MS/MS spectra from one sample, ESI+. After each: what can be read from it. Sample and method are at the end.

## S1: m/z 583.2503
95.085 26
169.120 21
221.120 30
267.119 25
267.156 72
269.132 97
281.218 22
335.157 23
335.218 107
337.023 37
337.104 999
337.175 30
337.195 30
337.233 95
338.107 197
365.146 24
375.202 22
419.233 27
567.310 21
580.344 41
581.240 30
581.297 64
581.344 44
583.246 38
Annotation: Ranked ion formulas (unconfirmed): C27H39N2O12+ (score 0.12, explains 84%). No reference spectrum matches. Retention 290 s.

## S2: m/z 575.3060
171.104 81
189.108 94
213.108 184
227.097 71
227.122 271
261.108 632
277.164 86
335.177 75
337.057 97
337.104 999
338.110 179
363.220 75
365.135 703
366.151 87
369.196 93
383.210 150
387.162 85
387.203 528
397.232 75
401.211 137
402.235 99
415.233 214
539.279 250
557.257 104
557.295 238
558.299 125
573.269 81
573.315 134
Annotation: The ion is C28H47O12+. This scan alone may not settle the call. Some main peaks are unassigned, so the spectrum may be mixed. Retention 292 s.

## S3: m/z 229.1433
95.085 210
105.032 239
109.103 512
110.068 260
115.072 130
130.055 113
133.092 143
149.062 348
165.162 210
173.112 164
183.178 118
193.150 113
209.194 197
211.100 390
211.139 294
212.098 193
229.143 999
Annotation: Best ion formula, uncertain: C12H21O4+. Another ion of the same compound would help confirm this. Retention 296 s.

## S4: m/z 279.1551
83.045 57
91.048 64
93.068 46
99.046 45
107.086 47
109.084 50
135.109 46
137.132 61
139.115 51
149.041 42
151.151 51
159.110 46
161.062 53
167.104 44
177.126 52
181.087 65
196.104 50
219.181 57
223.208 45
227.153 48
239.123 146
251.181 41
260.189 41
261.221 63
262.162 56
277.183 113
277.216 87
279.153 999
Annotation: Small ions: 107.086 C8H11+. No confident formula. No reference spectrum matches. Retention 298 s.

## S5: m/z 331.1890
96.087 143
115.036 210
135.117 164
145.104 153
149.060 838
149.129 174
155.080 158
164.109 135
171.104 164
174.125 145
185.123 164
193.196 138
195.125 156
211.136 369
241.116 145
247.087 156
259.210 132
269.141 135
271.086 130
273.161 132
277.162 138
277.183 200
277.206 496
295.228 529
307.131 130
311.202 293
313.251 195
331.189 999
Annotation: Best ion formula, uncertain: C20H27O4+. This scan alone may not settle the call. Some main peaks are unassigned, so the spectrum may be mixed. Retention 315 s.

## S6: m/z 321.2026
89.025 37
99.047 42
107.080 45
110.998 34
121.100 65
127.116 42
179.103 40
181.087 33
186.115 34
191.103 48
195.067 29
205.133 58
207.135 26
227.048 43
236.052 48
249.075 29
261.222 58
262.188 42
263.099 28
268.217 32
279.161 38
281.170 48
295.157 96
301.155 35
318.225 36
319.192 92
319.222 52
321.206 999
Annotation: Small ions: 107.080 C3H11N2O2+. No confident formula. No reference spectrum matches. Retention 316 s.

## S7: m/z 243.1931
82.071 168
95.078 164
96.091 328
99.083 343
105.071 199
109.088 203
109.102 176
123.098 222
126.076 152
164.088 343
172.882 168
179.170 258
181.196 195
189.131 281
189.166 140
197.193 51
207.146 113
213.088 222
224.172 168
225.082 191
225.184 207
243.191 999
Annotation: Precursor loses H2O to 225.184. No confident formula. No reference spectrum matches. Retention 319 s.

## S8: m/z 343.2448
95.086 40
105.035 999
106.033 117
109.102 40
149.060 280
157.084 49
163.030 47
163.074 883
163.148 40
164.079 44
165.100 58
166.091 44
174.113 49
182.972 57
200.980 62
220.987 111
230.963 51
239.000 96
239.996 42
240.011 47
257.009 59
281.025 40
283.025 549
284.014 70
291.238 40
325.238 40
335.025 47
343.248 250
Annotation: Best ion formula, uncertain: C19H35O5+. The call may need more than this one scan. Estimated probability 0.72. Retention 325 s.
Peaks:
  343.248 C19H35O5+ (precursor)
  325.238 C19H33O4+
  163.148 C12H19+
  163.074 C10H11O2+
  157.084 C8H13O3+
  149.060 C9H9O2+
  105.035 C7H5O+
  95.086 C7H11+
Candidates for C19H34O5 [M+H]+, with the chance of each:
  18% 2,2,14,14-tetramethyl-8-oxopentadecanedioic acid, CC(C)(CCCCCC(=O)CCCCCC(C)(C)C(=O)O)C(=O)O
  82% not listed

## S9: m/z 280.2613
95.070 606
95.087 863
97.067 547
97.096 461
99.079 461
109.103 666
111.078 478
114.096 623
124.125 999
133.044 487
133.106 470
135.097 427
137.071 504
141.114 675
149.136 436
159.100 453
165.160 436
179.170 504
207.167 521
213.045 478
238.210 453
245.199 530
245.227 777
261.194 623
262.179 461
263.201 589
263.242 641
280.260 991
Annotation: Best ion formula, uncertain: C18H34NO+. Retention 342 s.

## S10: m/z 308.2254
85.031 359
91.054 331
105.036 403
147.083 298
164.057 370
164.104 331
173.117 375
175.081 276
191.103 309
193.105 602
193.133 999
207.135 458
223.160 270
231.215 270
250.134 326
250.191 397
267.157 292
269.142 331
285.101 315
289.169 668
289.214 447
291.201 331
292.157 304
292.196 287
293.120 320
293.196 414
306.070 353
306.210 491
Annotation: Precursor loses NH3 to 291.201. No confident formula. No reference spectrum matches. Retention 343 s.

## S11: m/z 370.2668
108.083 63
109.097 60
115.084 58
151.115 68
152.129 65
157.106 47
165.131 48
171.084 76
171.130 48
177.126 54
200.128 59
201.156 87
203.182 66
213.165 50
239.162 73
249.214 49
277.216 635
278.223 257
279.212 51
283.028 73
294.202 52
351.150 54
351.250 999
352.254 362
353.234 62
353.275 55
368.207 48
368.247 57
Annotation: Best ion formula, uncertain: C21H37O5+. What was isolated is the M+1 isotope of that ion. Estimated probability 0.80. Retention 346 s.

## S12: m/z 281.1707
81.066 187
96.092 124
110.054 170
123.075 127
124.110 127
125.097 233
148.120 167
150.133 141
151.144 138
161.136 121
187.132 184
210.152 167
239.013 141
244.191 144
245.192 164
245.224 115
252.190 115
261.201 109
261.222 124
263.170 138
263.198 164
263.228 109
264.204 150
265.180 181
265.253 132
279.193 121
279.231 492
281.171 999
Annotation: Best ion formula, uncertain: C14H26NaO4+. Some main peaks are unassigned, so the spectrum may be mixed. Retention 349 s.

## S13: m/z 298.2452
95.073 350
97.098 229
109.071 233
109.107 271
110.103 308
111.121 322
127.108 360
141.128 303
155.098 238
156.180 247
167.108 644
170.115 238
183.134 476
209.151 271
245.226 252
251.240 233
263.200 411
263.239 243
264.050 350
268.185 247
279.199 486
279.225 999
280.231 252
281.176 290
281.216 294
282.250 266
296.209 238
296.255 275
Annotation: No confident formula. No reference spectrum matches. Retention 353 s.

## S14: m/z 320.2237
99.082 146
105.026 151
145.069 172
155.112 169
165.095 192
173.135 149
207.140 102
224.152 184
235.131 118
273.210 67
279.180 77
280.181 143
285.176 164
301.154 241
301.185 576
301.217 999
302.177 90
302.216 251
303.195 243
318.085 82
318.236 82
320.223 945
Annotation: Precursor loses H2O to 302.216. Small ions: 99.082 C6H11O+. No confident formula. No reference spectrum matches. Retention 354 s.

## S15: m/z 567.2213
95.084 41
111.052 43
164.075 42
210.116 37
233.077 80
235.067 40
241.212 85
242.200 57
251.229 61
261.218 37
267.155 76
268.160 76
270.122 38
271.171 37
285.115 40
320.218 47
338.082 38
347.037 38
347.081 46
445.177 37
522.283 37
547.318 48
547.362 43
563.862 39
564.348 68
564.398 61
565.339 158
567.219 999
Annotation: Best ion formula, uncertain: C29H36NaO10+. This scan alone may not settle the call. Retention 383 s.

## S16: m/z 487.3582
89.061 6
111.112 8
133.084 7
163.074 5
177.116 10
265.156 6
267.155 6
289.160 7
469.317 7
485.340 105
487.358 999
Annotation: Best ion formula, uncertain: C25H52NaO7+. Another ion of the same compound would help confirm this. Retention 389 s.

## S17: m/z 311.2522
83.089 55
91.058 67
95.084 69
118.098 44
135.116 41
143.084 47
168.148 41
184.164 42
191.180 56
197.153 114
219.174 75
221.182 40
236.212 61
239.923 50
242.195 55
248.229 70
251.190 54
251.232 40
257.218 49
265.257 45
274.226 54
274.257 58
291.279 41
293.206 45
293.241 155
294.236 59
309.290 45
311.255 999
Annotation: Best ion formula, uncertain: C17H36NaO3+. Another ion of the same compound would help confirm this. Retention 403 s.

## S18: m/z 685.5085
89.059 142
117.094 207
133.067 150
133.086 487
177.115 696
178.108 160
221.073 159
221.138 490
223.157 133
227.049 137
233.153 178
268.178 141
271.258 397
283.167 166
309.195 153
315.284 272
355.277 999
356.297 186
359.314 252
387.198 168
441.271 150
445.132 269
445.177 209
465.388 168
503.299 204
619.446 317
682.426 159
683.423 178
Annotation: Best ion formula, uncertain: C35H73O12+. This scan alone may not settle the call. Some main peaks are unassigned, so the spectrum may be mixed. Retention 407 s.

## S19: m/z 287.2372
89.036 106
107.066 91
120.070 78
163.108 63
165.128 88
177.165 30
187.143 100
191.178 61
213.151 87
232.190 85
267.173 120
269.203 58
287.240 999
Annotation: Best ion formula, uncertain: C20H31O+. This scan alone may not settle the call. Retention 430 s.

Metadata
Organism or sample type: Homo sapiens
Instrument: maXis
Treatment: decomposition of donor body outdoors
Extract: 80% methanol
Method: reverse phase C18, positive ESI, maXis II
Clinical group: deceased
Material: skin swab
Study: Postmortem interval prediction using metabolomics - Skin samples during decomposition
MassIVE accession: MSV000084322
